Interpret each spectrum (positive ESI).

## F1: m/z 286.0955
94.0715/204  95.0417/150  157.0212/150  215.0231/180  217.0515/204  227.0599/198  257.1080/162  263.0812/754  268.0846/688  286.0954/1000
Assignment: Mass differences fit H2O to 268.0846. No formula scored well. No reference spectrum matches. Elutes at 4.1 min.

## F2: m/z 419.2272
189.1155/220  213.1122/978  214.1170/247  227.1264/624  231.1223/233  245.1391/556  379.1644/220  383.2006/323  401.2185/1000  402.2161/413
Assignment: Tentative composition C20H35O9+. A better scan would help confirm this. Elutes at 4.1 min.

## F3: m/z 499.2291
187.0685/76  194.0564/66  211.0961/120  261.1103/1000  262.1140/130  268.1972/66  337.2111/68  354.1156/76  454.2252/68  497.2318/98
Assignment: Tentative composition C26H36NaO8+. Estimated probability 0.57. Elutes at 4.1 min.
Peak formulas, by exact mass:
  m/z 337.2111 C21H30NaO2+

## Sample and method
Mass spectrometer: maXis
Study design: Healthy volunteers wore silver-threaded (X-Static) and non-silver T-shirts in alternating phases over about 11 weeks. Skin swabs from armpits, chest and back, plus shirt swabs, were profiled by LC-MS/MS to see how silver clothing changes skin chemistry and microbiome.
Method: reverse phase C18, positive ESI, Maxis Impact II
Run type: blank
Project: Lululemon clothes study
Tags: clothes, beauty
